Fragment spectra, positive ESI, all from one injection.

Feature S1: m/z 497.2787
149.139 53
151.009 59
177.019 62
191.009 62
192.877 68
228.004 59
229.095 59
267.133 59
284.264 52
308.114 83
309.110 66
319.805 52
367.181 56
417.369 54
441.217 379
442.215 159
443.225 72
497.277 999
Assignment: Ion formula probably C28H43NaO4P+. This ion alone may not settle the call. Retention time: 8.5 min.

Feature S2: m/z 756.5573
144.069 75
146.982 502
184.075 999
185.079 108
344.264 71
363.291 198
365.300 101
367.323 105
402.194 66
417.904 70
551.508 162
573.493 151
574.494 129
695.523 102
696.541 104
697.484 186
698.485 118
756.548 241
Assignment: Ion C42H79NO8P+, likely [M]+ of C42H79NO8P; structure open. (p = 0.76). Retention time: 8.8 min.
Peak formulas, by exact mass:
- 756.548 C42H79NO8P+ precursor
- 697.484 C39H70O8P+ (loss of C3H9N)
- 573.493 C37H65O4+
- 551.508 C35H67O4+
- 367.323 C23H43O3+
- 363.291 C23H39O3+

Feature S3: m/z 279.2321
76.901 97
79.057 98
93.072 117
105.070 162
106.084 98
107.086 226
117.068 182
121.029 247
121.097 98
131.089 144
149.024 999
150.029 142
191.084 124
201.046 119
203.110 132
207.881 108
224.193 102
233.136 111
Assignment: The ion is C18H31O2+. This scan alone may not settle the call. Some main peaks are unassigned, so the spectrum may be mixed. Retention time: 7.7 min.

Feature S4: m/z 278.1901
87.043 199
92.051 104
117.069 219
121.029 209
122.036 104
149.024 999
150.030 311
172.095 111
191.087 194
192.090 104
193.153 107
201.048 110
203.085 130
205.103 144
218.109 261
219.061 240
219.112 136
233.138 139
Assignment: Ion formula probably C20H24N+. Some main peaks are unassigned, so the spectrum may be mixed. Retention time: 9.7 min.

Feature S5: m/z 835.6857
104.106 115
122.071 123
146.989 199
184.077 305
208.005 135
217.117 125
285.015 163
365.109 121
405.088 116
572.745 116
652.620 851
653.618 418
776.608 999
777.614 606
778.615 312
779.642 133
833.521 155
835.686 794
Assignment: Mass differences fit C3H9N to 776.608. Fragments with one fitting formula: 104.106 C5H14NO+. Retention time: 9.3 min.

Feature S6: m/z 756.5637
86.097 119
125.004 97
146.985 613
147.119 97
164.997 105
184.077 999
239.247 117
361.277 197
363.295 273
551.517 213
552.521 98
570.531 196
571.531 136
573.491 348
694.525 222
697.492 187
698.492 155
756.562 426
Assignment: Tentatively the lipid PC 34:2;O (C42H80NO9P, [M+H-H2O]+). This scan alone may not settle the call. (p = 0.56). Retention time: 9.2 min.
Peak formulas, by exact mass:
- 756.562 C42H79NO8P+ precursor
- 573.491 C37H65O4+
- 571.531 C35H71O5+
- 551.517 C39H67O+
- 361.277 C23H37O3+
- 184.077 C12H10NO+
- 146.985 C4H4O4P+
- 86.097 C5H12N+

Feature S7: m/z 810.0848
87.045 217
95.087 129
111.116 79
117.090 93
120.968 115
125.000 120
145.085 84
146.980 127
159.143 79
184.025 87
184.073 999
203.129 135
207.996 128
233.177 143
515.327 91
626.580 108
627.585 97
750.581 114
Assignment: Fragments with one fitting formula: 111.116 C8H15+, 95.087 C7H11+, 87.045 C4H7O2+. Retention time: 9.8 min.

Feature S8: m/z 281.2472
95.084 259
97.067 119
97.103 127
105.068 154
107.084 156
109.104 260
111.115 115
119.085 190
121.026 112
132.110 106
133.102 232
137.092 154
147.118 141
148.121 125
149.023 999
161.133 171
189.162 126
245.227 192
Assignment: Ion formula probably C18H33O2+. Some main peaks are unassigned, so the spectrum may be mixed. Retention time: 8.0 min.

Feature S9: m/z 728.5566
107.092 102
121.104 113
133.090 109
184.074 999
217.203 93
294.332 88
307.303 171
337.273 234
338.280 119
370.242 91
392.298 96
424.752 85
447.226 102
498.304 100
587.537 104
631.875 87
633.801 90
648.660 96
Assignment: Ion formula probably C41H79NO7P+. (p = 0.53). Retention time: 8.2 min.
Peak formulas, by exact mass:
- 587.537 C39H71O3+
- 338.280 C17H41NO3P+
- 337.273 C21H37O3+
- 307.303 C21H39O+
- 184.074 C5H15NO4P+

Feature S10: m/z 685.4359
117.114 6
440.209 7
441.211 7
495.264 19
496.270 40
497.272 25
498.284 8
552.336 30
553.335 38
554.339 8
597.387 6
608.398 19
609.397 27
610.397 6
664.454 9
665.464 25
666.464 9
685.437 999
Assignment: Ion formula probably C42H63NaO4P+. This ion alone may not settle the call. Retention time: 10.9 min.

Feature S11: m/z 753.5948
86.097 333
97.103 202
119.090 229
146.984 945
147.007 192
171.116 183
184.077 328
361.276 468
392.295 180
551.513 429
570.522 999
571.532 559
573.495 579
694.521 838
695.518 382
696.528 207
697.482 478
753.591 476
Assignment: Tentatively the lipid SM 36:1;O2 (C41H83N2O6P, [M+Na]+). This scan alone may not settle the call. (p = 0.57). Retention time: 8.9 min.
Peak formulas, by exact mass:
- 753.591 C41H83N2NaO6P+ precursor
- 695.518 C37H73N2NaO6P+ (loss of C4H10)
- 694.521 C38H74NNaO6P+ (loss of C3H9N)
- 184.077 C12H10NO+
- 97.103 C7H13+
- 86.097 C5H12N+

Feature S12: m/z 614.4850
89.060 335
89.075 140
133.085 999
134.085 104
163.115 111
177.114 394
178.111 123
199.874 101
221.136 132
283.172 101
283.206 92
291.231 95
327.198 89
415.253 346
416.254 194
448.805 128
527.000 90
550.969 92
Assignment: Ion C31H68NO10+, likely [M+NH4]+ of C31H64O10; structure open. (p = 0.75). Retention time: 7.5 min.
Candidates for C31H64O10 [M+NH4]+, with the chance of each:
- CCCCCCCCCCCCCOCCOCCOCCOCCOCCOCCOCCOCCOCCO 37%
- CC(C)CCCCCCCCCCOCCOCCOCCOCCOCCOCCOCCOCCOCCO 5%
- not listed 58%
Peak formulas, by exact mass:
- 416.254 C17H38NO10+
- 415.253 C18H39O10+
- 291.231 C19H31O2+
- 283.206 C20H27O+
- 283.172 C19H23O2+
- 177.114 C8H17O4+
- 133.085 C6H13O3+
- 89.060 C4H9O2+

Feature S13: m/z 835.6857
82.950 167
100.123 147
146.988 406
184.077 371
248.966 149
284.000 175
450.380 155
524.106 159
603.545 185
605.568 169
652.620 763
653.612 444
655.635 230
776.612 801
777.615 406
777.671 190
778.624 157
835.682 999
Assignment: Mass differences fit C3H9N to 776.612. Retention time: 9.4 min.

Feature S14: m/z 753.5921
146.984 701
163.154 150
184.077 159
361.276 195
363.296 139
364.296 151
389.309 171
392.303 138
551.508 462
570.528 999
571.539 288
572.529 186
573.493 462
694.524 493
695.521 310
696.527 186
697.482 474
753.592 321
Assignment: Ion formula probably C41H83N2NaO6P+. (p = 0.56). Retention time: 8.9 min.
Peak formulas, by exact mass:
- 753.592 C41H83N2NaO6P+ precursor
- 696.527 C38H76NNaO6P+ (loss of C3H7N)
- 184.077 C12H10NO+
- 146.984 C4H4O4P+

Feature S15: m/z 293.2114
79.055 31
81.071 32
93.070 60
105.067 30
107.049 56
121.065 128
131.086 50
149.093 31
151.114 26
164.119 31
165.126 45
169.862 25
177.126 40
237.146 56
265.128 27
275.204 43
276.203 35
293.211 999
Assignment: [M+H]+ of C18H28O3; best candidate, uncertain: 8-[3-oxo-2-[(E)-pent-2-enyl]cyclopenten-1-yl]octanoic acid, CCC=CCC1=C(CCCCCCCC(=O)O)CCC1=O. Retention time: 6.1 min.

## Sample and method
Organism or sample type: Homo sapiens
Mass spectrometer: maXis
Sample metadata: material: breast milk; method: RPLC positive mode, maXis impact HD
Project: human breast milk metabolomics (positive mode)
